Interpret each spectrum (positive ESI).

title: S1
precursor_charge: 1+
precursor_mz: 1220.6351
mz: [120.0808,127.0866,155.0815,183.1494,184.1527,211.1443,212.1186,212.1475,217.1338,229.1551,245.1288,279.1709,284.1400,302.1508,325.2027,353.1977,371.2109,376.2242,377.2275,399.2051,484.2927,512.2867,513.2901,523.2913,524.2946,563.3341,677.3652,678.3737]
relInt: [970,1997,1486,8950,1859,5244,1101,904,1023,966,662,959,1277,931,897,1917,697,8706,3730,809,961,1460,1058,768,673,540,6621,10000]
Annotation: Fragments with one fitting formula: 155.0815 C7H11N2O2+, 127.0866 C6H11N2O+, 120.0808 C8H10N+. Retention time: 359 s.

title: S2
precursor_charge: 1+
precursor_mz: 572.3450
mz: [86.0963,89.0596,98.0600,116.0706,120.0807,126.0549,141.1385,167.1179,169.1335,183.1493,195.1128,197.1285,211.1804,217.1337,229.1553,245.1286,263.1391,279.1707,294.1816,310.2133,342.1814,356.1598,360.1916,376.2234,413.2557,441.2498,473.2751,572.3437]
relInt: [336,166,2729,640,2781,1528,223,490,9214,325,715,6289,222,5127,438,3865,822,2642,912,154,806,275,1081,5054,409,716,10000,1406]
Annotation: [M+H]+ of C30H45N5O6; a weak lead is CC(C)CC(NC(=O)C(Cc1ccccc1)NC(=O)C1CCCN1C(=O)C1CCCN1C(=O)C(N)C(C)C)C(=O)O or something close to it. Retention time: 362 s.
Peaks:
  98.0600: C5H8NO+
  116.0706: C5H10NO2+
  120.0807: C8H10N+
  126.0549: C6H8NO2+
  167.1179: C9H15N2O+
  169.1335: C9H17N2O+
  195.1128: C10H15N2O2+
  197.1285: C10H17N2O2+
  217.1337: C13H17N2O+
  229.1553: C11H21N2O3+
  245.1286: C14H17N2O2+
  263.1391: C14H19N2O3+
  279.1707: C15H23N2O3+
  294.1816: C15H24N3O3+
  342.1814: C19H24N3O3+
  360.1916: C19H26N3O4+
  376.2234: C20H30N3O4+
  413.2557: C23H33N4O3+
  441.2498: C24H33N4O4+
  473.2751: C25H37N4O5+ loss of C5H9NO
  572.3437: C30H46N5O6+ (precursor)
Chance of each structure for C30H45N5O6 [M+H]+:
  0.57 CC(C)CC(NC(=O)C(Cc1ccccc1)NC(=O)C1CCCN1C(=O)C1CCCN1C(=O)C(N)C(C)C)C(=O)O
  0.05 CCC(C)C(NC(=O)C(Cc1ccccc1)NC(=O)C1CCCN1C(=O)C1CCCN1C(=O)C(N)C(C)C)C(=O)O (in silico)
  0.38 something else

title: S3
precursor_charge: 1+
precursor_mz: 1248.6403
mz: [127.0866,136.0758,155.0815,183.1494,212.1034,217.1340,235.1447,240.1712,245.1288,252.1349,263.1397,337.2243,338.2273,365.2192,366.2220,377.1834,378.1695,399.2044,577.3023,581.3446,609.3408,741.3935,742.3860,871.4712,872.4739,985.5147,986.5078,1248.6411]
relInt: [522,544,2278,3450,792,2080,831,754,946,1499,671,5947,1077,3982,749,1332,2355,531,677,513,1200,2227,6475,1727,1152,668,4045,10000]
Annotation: Fragments with one fitting formula: 155.0815 C7H11N2O2+, 136.0758 C8H10NO+, 127.0866 C6H11N2O+. Retention time: 365 s.

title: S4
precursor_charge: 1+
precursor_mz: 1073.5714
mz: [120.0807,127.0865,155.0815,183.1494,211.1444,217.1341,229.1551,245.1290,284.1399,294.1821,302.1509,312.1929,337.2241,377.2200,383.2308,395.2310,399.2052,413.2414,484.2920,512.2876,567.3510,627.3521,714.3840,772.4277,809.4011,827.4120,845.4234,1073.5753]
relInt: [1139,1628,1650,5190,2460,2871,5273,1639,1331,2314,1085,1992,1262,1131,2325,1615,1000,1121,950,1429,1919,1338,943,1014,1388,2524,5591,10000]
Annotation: Fragments with one fitting formula: 155.0815 C7H11N2O2+, 127.0865 C6H11N2O+, 120.0807 C8H10N+. Retention time: 358 s.

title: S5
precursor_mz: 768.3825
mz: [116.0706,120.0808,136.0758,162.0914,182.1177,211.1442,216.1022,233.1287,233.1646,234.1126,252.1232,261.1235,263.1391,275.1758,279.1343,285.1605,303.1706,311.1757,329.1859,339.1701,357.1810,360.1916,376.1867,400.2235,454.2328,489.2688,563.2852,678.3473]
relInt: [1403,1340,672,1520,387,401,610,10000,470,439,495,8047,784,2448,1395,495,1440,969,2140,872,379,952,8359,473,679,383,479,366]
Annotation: Fragments with one fitting formula: 136.0758 C8H10NO+, 120.0808 C8H10N+, 116.0706 C5H10NO2+. Retention time: 363 s.

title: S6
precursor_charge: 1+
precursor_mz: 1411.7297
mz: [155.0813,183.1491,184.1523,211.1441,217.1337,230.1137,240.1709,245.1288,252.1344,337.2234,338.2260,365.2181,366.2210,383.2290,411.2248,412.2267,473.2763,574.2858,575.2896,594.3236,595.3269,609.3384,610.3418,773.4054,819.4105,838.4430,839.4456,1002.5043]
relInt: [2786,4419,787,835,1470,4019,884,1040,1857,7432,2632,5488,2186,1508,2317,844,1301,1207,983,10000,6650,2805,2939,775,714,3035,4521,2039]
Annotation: Fragments with one fitting formula: 155.0813 C7H11N2O2+. Retention time: 364 s.

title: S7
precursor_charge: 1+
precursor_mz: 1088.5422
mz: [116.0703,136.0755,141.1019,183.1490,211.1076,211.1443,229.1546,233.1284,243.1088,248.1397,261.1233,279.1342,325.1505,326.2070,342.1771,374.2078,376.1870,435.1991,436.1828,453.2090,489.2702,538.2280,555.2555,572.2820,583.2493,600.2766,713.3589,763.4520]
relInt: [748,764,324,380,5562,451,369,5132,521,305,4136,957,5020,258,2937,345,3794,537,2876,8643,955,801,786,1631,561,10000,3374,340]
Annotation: Tentative composition C53H74N11O14+. Retention time: 362 s.
Peaks:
  116.0703: C5H10NO2+
  136.0755: C8H10NO+
  211.1076: C10H15N2O3+
  211.1443: C11H19N2O2+
  233.1284: C13H17N2O2+
  243.1088: C9H15N4O4+
  261.1233: C14H17N2O3+

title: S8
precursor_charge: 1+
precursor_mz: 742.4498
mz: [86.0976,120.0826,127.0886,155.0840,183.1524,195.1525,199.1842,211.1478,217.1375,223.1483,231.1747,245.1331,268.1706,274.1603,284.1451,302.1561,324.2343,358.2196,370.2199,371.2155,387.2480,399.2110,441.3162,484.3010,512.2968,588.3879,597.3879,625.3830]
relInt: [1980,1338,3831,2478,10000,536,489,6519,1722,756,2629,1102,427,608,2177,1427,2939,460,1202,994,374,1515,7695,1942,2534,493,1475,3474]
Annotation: Ion formula C38H60N7O8+; adduct and structure open. Class: Polypeptides. Retention time: 358 s.
Peaks:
  211.1478: C16H19+
  223.1483: C17H19+
  231.1747: C16H23O+
  245.1331: C19H17+
  268.1706: C18H22NO+
  284.1451: C9H22N3O7+
  324.2343: C11H30N7O4+

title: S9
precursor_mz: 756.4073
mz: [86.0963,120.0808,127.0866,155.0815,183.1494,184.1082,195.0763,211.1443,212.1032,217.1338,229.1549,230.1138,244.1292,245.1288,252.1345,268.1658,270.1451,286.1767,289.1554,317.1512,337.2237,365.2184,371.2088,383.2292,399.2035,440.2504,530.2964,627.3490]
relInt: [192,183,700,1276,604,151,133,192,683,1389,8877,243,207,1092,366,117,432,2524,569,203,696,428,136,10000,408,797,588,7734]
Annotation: Fragments with one fitting formula: 155.0815 C7H11N2O2+, 127.0866 C6H11N2O+. Candidate ion formulas, none certain: C40H58N3O11+, score 0.11. Retention time: 358 s.

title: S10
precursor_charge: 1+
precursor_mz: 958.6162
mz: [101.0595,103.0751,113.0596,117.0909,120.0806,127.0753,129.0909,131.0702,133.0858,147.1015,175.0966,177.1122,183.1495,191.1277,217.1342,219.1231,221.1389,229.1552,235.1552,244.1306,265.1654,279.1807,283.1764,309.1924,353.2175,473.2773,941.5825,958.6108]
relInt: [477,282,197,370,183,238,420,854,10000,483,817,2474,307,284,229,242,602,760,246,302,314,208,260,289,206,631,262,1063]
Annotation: Fragments with one fitting formula: 133.0858 C6H13O3+, 131.0702 C6H11O3+. Retention time: 360 s.

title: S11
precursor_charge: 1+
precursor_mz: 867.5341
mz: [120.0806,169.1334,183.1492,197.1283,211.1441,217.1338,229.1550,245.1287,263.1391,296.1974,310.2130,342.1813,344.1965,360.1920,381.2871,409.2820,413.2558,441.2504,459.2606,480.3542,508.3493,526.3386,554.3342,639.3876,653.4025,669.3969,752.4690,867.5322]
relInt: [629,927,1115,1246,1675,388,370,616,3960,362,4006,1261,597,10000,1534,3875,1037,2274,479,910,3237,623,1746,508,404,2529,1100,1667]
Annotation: Fragments with one fitting formula: 169.1334 C9H17N2O+, 120.0806 C8H10N+. Retention time: 359 s.

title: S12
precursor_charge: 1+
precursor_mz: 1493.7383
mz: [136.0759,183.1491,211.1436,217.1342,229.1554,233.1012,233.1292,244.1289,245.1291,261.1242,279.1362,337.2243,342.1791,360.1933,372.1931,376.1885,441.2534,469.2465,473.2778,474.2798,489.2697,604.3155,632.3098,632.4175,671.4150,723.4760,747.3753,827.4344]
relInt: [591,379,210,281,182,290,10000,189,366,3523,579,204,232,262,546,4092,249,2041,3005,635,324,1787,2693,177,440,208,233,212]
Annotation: C78H101N12O18+; most likely C39H50N6O9 as [2M+H]+. No structure assigned. Class: Polypeptides. This ion alone may not settle the call. Retention time: 364 s.
Peaks:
  136.0759: C8H10NO+
  233.1292: C13H17N2O2+
  261.1242: C14H17N2O3+
  279.1362: C15H15N6+

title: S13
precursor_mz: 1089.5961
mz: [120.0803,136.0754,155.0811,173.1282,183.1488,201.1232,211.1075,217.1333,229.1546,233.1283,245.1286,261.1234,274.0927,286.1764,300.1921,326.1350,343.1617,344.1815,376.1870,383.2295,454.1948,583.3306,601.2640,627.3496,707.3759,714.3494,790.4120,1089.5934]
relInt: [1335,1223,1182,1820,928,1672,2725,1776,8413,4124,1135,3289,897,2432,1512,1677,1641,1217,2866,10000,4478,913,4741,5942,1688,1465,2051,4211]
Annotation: [M+H]+ of C55H80N10O13; a weak lead is CCC(C)C(NC(=O)C1CCCN1C(=O)CNC(=O)C1CCCN1C(=O)C(Cc1ccccc1)NC(=O)C1CCCN1C(=O)C(Cc1ccc(O)cc1)NC(=O)C(NC(=O)C(CC(C)C)NC(=O)C(N)CO)C(C)C)C(=O)O or something close to it. Retention time: 359 s.
Peaks:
  120.0803: C8H10N+
  136.0754: C8H10NO+
  155.0811: C7H11N2O2+
  173.1282: C8H17N2O2+
  183.1488: C10H19N2O+
  201.1232: C9H17N2O3+
  211.1075: C10H15N2O3+
  217.1333: C13H17N2O+
  229.1546: C11H21N2O3+
  233.1283: C13H17N2O2+
  245.1286: C14H17N2O2+
  261.1234: C14H17N2O3+
  1089.5934: C55H81N10O13+ (precursor)

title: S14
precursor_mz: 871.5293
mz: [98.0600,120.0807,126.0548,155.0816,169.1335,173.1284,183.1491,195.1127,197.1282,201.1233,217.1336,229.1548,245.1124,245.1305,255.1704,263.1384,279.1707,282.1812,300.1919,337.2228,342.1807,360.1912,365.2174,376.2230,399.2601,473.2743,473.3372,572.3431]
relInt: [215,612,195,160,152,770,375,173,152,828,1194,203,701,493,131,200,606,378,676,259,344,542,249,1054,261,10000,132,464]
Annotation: Fragments with one fitting formula: 173.1284 C8H17N2O2+, 120.0807 C8H10N+. Retention time: 365 s.

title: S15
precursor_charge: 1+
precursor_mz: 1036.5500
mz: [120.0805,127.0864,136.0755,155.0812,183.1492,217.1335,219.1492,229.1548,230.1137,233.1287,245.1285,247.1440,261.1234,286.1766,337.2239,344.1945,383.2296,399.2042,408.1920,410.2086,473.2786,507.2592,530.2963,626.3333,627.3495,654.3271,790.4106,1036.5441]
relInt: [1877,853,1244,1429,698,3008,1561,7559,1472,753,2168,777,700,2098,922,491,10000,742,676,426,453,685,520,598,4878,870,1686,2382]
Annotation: Fragments with one fitting formula: 155.0812 C7H11N2O2+, 136.0755 C8H10NO+, 127.0864 C6H11N2O+, 120.0805 C8H10N+. Retention time: 364 s.

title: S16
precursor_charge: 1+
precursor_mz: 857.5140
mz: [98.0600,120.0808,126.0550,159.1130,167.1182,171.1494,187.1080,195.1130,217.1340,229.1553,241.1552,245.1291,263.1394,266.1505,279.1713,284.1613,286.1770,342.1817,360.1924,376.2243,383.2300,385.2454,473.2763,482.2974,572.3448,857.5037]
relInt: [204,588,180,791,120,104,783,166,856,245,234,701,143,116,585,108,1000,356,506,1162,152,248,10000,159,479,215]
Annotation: Fragments with one fitting formula: 159.1130 C7H15N2O2+, 120.0808 C8H10N+. Retention time: 362 s.

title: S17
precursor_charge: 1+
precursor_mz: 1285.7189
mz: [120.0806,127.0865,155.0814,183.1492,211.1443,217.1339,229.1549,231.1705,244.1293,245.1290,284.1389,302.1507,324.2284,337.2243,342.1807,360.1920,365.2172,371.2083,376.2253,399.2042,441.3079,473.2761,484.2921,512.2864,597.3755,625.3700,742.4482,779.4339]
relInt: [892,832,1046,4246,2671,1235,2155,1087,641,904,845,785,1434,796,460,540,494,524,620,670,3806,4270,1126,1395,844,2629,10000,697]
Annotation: Fragments with one fitting formula: 155.0814 C7H11N2O2+, 127.0865 C6H11N2O+, 120.0806 C8H10N+. Retention time: 360 s.

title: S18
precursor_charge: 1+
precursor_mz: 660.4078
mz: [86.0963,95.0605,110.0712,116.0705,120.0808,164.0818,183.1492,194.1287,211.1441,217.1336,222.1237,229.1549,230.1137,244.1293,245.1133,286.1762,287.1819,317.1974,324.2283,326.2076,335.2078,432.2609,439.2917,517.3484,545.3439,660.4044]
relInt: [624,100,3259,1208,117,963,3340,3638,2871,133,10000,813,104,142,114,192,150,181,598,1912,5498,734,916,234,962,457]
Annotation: Fragments with one fitting formula: 116.0705 C5H10NO2+, 110.0712 C5H8N3+, 86.0963 C5H12N+. Candidate ion formulas, none certain: C32H58N3O11+, score 0.11. Retention time: 361 s.

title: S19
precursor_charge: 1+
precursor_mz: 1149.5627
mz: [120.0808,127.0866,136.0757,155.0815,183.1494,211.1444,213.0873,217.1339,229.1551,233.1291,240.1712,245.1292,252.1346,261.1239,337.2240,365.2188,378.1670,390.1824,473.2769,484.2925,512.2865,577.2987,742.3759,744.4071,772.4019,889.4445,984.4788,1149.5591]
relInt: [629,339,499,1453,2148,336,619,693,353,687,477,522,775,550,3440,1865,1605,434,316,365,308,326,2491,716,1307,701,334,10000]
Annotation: Fragments with one fitting formula: 155.0815 C7H11N2O2+, 136.0757 C8H10NO+, 127.0866 C6H11N2O+, 120.0808 C8H10N+. Retention time: 365 s.

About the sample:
Sample origin: Escherichia coli
MS platform: Orbitrap ID-X
Method: Orbitrap ID-X LC-MS/MS
Extract: XAD resin
Medium: LB
Data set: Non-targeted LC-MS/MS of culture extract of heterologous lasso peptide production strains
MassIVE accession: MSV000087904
